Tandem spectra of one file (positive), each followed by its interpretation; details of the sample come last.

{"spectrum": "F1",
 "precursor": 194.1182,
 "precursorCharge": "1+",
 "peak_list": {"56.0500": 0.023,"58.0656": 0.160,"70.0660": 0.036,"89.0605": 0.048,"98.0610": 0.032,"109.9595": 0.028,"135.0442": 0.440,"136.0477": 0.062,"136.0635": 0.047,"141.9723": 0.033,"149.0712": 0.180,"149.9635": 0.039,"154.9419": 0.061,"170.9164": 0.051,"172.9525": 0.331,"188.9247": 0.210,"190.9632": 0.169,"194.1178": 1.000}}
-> The ion is C11H16NO2+. A better scan would help confirm this. Observed at 57 s.

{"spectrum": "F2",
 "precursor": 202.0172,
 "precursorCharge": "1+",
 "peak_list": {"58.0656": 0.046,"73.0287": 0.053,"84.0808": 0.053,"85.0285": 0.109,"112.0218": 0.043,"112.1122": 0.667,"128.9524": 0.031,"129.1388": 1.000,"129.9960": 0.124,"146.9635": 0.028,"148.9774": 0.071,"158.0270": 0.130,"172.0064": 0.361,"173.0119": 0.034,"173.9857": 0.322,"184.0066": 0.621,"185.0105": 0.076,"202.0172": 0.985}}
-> Tentative composition C7H8NO4S+. Observed at 65 s.

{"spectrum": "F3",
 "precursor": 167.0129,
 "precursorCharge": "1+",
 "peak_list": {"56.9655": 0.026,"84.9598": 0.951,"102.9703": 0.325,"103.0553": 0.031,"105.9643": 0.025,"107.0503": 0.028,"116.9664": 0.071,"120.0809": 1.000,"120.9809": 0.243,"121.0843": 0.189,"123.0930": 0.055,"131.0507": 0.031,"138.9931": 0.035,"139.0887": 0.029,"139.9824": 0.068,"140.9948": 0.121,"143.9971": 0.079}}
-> Reads as inorganic or metal-containing ion. Observed at 64 s.

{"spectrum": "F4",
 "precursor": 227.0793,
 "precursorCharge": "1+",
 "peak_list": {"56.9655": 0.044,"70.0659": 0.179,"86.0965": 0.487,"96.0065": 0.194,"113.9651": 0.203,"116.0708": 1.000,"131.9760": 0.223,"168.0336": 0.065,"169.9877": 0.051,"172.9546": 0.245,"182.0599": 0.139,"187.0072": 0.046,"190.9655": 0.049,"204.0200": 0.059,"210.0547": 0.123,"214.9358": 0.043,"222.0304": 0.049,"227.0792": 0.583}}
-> The ion is C11H12N2NaO2+. This ion alone may not settle the call. Observed at 57 s.

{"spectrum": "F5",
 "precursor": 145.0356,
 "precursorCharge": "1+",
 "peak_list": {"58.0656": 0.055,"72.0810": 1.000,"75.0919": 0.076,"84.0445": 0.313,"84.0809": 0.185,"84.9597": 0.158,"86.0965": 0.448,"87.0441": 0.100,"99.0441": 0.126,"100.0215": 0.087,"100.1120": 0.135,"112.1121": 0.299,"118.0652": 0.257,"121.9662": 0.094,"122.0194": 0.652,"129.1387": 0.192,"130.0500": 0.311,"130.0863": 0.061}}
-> Fragments with one fitting formula: 87.0441 C4H7O2+, 84.0445 C4H6NO+. Often a marker: 84.0445 (glutamate or glutamine fragment); isomers are possible. Observed at 56 s.

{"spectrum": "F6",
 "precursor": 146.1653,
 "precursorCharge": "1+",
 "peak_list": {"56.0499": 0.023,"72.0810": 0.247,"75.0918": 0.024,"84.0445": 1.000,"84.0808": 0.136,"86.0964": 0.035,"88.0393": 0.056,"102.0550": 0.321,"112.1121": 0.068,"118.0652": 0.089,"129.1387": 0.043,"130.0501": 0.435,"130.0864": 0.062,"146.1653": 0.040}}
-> The ion is C7H20N3+. Some main peaks are unassigned, so the spectrum may be mixed. Observed at 59 s.

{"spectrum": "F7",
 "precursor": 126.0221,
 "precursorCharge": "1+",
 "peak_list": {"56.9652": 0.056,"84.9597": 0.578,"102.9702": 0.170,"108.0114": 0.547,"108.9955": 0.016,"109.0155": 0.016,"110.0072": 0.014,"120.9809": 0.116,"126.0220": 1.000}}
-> [M+H]+ of C2H7NO3S: Taurine, NCCS(=O)(=O)O. Observed at 55 s.

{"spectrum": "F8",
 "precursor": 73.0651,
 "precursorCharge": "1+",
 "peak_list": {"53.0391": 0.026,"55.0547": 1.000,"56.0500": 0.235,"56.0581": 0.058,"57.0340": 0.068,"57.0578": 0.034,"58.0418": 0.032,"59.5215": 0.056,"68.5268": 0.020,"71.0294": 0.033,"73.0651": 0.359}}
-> C4H9O+; most likely C4H8O as [M+H]+. No structure assigned. Observed at 58 s.
Peak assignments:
- 73.0651 C4H9O+ precursor
- 57.0340 C3H5O+ (loss of CH4)
- 55.0547 C4H7+ (loss of H2O)
Possible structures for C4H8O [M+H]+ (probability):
- 2-methylpropanal, CC(C)C=O, p=29%
- Butanone, CCC(C)=O, p=16%
- Butanal, CCCC=O, p=14%
- something else, p=41%

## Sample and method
Species: Mus musculus
Mass spectrometer: Q-Exactive
Study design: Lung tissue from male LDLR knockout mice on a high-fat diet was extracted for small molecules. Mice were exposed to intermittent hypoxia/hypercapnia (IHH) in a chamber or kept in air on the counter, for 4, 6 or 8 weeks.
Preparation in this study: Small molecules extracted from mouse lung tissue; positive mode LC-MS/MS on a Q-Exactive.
Method: positive mode LC-MS/MS, Q-Exactive
Material: lung tissue
Latitude and longitude as deposited: 32.84 N, 117.26 W
Treatment: air control
Setting: On counter
Time: 4 weeks
Genotype: LDLR knockout
Medium: high-fat diet
Title: Mouse Lung Tissue Extract
Accession: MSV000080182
